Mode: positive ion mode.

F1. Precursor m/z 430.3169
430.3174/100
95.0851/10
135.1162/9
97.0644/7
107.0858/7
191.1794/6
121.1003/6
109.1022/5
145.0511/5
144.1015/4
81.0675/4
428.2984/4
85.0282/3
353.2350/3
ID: Small ions: 109.1022 C8H13+, 107.0858 C8H11+, 95.0851 C7H11+, 85.0282 C4H5O2+. RT 223 s.

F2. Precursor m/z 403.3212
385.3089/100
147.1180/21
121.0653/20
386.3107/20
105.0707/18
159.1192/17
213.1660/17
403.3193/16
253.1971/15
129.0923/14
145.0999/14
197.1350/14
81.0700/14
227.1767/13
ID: The ion is C26H43O3+. RT 230 s.

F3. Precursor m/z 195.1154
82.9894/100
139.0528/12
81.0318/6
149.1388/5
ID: Formula candidates: C8H20O3P+, score 0.14. Neutral losses: C4H8 to 139.0528. RT 232 s.

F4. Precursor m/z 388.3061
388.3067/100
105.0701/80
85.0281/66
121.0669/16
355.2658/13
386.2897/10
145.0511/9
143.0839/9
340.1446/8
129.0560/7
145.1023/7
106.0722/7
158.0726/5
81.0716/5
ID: The ion is C21H42NO5+. Likely class: Fatty Acyls. A better scan would help confirm this. RT 247 s.
Peaks:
- m/z 85.0281 C4H5O2+
- m/z 105.0701 C8H9+
- m/z 145.1023 C11H13+
- m/z 388.3067 precursor

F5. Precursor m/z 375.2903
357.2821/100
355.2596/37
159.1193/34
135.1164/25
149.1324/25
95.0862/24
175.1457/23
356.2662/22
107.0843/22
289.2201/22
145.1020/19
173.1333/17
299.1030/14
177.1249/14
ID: The ion is C24H39O3+. RT 258 s.

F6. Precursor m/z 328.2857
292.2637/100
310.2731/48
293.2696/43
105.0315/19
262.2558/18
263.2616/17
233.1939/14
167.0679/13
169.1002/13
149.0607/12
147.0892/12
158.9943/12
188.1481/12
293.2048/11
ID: The ion is C19H38NO3+. RT 260 s.

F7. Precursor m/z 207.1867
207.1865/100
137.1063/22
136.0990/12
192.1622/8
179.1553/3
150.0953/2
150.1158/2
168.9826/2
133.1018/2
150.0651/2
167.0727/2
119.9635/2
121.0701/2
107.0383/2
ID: Ion formula probably C13H23N2+. RT 279 s.

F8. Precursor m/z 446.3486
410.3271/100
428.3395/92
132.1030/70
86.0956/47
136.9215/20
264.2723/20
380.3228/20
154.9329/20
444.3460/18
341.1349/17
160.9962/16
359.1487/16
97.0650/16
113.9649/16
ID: Ion formula probably C24H48NO6+. RT 288 s.

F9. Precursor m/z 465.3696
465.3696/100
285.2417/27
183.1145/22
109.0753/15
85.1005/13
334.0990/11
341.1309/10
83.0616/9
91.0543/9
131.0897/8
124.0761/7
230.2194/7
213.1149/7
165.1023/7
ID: Small ions: 124.0761 C7H10NO+, 91.0543 C7H7+. RT 289 s.

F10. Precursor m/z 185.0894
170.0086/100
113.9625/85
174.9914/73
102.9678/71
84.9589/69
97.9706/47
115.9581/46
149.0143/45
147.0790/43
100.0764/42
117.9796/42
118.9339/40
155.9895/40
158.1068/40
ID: Small ions: 100.0764 C5H10NO+. RT 299 s.

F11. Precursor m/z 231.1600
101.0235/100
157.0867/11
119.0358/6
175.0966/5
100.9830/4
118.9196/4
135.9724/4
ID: Likely formula C12H22O4 ([M+H]+, ion C12H23O4+). A better scan would help confirm this. RT 302 s.
Peaks:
- m/z 101.0235 C4H5O3+ (C8H18O lost)
- m/z 157.0867 C8H13O3+ (C4H10O lost)
- m/z 175.0966 C8H15O4+ (C4H8 lost)
Ranked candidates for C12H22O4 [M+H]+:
- 0.19 Dibutyl succinate, CCCCOC(=O)CCC(=O)OCCCC
- 0.03 Di-tert-butyl succinate, CC(C)(C)OC(=O)CCC(=O)OC(C)(C)C
- 0.78 none of these

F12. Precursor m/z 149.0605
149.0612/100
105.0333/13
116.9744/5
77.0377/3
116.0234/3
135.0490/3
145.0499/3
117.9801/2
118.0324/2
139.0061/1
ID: [M+H]+ of C9H8O2; best candidate, uncertain: Cinnamic acid, O=C(O)C=Cc1ccccc1. RT 311 s.

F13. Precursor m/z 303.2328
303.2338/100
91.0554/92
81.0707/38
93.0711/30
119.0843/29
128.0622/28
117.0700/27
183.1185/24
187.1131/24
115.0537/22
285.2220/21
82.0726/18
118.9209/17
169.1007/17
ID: The ion is C20H31O2+. RT 320 s.

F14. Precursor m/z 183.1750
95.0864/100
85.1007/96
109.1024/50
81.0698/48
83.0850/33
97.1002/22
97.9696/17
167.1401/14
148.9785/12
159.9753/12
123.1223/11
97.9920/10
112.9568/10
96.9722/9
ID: Tentatively Dodecanoic acid, CCCCCCCCCCCC(=O)O or a related isomer (C12H24O2, [M+H-H2O]+). A better scan would help confirm this. RT 338 s.
Peaks:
- m/z 81.0698 C6H9+ (C6H14O lost)
- m/z 83.0850 C6H11+ (C6H12O lost)
- m/z 85.1007 C6H13+ (C6H10O lost)
- m/z 95.0864 C7H11+ (C5H12O lost)
- m/z 109.1024 C8H13+ (C4H10O lost)
Ranked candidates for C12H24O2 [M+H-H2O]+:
- 0.52 Dodecanoic acid, CCCCCCCCCCCC(=O)O
- 0.48 none of these

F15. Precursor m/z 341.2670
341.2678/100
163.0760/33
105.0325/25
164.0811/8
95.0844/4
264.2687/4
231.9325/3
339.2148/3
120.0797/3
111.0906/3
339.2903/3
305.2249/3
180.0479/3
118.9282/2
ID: Ion formula probably C18H38NaO4+. This ion alone may not settle the call. RT 349 s.

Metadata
Sample origin: Homo sapiens
Acquired on: maXis
This injection: cesarean delivery: No; clinical group: rotavirus vaccine responder; extract: 90% ethanol; material: stool; treatment: antibiotic use: <1 month
Title: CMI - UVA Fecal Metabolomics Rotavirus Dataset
Tags: CMI, GNPS, Fecal, Metabolomics
